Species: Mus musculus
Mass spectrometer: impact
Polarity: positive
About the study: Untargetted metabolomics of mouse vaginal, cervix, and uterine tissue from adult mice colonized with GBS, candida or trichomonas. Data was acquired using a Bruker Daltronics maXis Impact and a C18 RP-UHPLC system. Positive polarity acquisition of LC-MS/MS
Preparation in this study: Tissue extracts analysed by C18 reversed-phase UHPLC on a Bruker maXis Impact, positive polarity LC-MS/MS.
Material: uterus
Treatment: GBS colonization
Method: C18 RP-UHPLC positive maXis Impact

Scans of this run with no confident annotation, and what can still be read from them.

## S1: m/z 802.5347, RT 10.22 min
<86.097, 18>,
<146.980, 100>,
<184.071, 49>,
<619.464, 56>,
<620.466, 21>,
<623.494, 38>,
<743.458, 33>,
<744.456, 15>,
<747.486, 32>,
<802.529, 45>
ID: Neutral losses: C3H9N to 743.458. Fragments with one fitting formula: 86.097 C5H12N+. No formula scored well. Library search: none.

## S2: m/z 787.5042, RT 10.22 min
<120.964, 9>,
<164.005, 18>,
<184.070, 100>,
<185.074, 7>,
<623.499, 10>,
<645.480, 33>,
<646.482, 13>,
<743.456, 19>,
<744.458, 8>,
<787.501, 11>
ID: Tentative composition C43H74NNaO8P+. What was isolated is the M+1 isotope of that ion. Confidence 0.72.

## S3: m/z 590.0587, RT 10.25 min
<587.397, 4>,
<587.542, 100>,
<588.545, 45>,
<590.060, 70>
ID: Likely inorganic or metal-containing ion. Confidence 0.80.

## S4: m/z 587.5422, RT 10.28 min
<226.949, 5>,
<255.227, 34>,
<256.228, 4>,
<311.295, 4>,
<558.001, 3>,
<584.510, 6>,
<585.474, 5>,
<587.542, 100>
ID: Likely inorganic or metal-containing ion. This scan alone may not settle the call. Confidence 0.61.

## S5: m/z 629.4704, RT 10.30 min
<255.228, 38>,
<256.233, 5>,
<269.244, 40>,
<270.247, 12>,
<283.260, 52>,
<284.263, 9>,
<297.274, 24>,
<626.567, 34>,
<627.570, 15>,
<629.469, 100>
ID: Tentative composition C37H66NaO6+. This scan alone may not settle the call. Much of the strong signal is not assigned to this ion.

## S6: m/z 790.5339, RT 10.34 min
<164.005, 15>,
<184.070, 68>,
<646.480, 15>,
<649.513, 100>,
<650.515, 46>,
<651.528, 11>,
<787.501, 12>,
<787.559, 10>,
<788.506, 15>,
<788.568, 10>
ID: Ion formula C45H77NO8P+; adduct and structure open. This scan alone may not settle the call.

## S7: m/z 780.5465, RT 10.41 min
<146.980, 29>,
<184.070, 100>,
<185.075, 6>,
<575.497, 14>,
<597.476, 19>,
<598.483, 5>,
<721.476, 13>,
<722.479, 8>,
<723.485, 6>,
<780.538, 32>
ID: Tentative composition C42H80NNaO8P+. Confidence 0.62.
Fragment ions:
- m/z 721.476 C39H71NaO8P+ (C3H9N lost)

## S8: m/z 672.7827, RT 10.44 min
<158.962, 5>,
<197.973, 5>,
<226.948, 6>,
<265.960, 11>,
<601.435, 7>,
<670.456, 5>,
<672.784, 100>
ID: Likely inorganic or metal-containing ion. This scan alone may not settle the call. Confidence 0.64.

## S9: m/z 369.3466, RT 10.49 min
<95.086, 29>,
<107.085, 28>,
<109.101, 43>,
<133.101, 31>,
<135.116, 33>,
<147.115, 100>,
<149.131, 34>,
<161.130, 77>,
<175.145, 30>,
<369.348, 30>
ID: Fragments with one fitting formula: 133.101 C10H13+, 109.101 C8H13+, 95.086 C7H11+. No formula scored well. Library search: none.

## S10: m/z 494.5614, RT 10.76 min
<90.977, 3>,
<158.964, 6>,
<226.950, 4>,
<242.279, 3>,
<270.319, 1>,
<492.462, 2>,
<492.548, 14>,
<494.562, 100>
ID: Likely inorganic or metal-containing ion. Confidence 0.80.

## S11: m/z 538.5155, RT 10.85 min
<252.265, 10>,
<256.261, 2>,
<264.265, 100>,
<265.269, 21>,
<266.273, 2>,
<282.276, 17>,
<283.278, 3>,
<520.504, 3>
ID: Ion formula C34H68NO3+; adduct and structure open. This scan alone may not settle the call. Much of the strong signal is not assigned to this ion.

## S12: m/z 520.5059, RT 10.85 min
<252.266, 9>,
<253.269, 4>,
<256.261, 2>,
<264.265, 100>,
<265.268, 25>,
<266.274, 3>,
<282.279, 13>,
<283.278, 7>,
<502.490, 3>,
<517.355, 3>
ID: Tentative composition C34H66NO2+. This ion alone may not settle the call. Much of the strong signal is not assigned to this ion.

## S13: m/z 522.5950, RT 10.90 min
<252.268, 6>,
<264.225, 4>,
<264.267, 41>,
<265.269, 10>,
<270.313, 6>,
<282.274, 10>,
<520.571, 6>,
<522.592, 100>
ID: Candidate ion formulas, none certain: C36H76N+ (score 0.56, explains 40%). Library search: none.

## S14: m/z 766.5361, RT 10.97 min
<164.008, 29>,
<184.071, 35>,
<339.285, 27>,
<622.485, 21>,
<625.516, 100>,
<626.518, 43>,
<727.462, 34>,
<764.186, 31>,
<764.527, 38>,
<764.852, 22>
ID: Ion formula C43H77NO8P+; adduct and structure open.

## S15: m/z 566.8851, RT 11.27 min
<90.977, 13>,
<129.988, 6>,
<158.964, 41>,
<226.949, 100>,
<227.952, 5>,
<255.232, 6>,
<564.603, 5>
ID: Likely inorganic or metal-containing ion. Confidence 0.80.

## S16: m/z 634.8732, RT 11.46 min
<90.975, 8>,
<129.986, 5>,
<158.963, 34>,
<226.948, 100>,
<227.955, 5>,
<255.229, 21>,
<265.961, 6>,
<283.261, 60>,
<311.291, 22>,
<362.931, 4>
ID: Likely inorganic or metal-containing ion. Confidence 0.80.

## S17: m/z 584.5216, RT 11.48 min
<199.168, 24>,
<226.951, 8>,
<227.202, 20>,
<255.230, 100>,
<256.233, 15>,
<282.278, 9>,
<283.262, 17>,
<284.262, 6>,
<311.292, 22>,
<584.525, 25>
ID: Candidate ion formulas, none certain: C35H70NO5+ (score 0.50, explains 58%). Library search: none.

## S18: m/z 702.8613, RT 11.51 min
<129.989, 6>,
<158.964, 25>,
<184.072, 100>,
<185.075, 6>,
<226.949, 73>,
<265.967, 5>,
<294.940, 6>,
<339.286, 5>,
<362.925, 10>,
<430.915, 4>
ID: Reads as salt cluster ion (C7H14O21P2Na9+). This scan alone may not settle the call. Confidence 0.79.

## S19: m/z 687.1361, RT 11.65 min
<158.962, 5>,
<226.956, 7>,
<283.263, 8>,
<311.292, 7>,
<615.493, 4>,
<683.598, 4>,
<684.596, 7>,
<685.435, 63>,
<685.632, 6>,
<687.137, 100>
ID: Likely inorganic or metal-containing ion. This scan alone may not settle the call. Confidence 0.77.

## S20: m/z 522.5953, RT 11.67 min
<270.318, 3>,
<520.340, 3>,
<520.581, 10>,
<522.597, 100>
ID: Tentative composition C36H76N+.

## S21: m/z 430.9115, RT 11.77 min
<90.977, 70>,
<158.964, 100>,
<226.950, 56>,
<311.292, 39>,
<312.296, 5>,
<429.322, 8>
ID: Reads as salt cluster ion (C6H6O12Na7+). Confidence 0.84.

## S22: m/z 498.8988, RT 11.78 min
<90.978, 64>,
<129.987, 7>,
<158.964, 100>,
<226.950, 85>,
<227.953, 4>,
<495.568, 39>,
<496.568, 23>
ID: Reads as salt cluster ion (C7H3O10F6Na6+). Confidence 0.96.

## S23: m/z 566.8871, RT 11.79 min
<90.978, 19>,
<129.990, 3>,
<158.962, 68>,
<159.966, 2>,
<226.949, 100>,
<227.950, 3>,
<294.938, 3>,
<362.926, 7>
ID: Likely inorganic or metal-containing ion. Confidence 0.80.

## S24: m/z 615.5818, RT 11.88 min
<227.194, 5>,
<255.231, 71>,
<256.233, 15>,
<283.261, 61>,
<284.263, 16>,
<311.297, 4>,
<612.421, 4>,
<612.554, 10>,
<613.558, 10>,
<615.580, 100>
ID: Likely inorganic or metal-containing ion. This scan alone may not settle the call. Confidence 0.76.

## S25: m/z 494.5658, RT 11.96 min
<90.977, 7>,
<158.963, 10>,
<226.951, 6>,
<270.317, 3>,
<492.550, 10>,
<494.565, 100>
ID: Tentative composition C34H72N+.

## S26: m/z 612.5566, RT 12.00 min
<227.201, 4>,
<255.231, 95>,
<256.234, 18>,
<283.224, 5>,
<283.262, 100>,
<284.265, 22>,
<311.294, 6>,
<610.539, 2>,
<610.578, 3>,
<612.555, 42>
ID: Candidate ion formulas, none certain: C37H74NO5+ (score 0.81, explains 68%). If C37H74NO5+: peaks explained: 311.294 C20H39O2+, 283.262 C18H35O2+, 283.224 C17H31O3+, 255.231 C16H31O2+. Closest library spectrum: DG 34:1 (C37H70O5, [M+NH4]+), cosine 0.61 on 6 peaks; too weak to name it.

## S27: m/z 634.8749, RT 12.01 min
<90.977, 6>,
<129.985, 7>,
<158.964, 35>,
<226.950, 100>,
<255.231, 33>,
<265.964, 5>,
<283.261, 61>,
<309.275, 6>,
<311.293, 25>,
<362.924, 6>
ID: Likely inorganic or metal-containing ion. This scan alone may not settle the call. Confidence 0.78.

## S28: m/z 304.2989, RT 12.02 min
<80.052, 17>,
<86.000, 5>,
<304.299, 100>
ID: Ion formula C21H38N+; adduct and structure open. This scan alone may not settle the call.

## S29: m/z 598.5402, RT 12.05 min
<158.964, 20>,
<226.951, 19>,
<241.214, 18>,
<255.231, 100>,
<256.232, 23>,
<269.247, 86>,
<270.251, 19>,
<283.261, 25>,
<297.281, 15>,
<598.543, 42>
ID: Candidate ion formulas, none certain: C36H72NO5+ (score 0.86, explains 56%). If C36H72NO5+: assigned ions: 283.261 C18H35O2+, 269.247 C17H33O2+, 255.231 C16H31O2+, 241.214 C15H29O2+. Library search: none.

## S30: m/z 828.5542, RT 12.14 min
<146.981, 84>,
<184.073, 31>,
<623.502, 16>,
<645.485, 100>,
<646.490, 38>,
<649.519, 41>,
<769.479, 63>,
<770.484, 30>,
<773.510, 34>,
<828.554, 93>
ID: Tentative composition C46H80NNaO8P+. Confidence 0.53.
Fragment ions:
- m/z 146.981 C2H5NaO4P+
- m/z 769.479 C43H71NaO8P+ (C3H9N lost)
- m/z 828.554 C46H80NNaO8P+ (precursor)
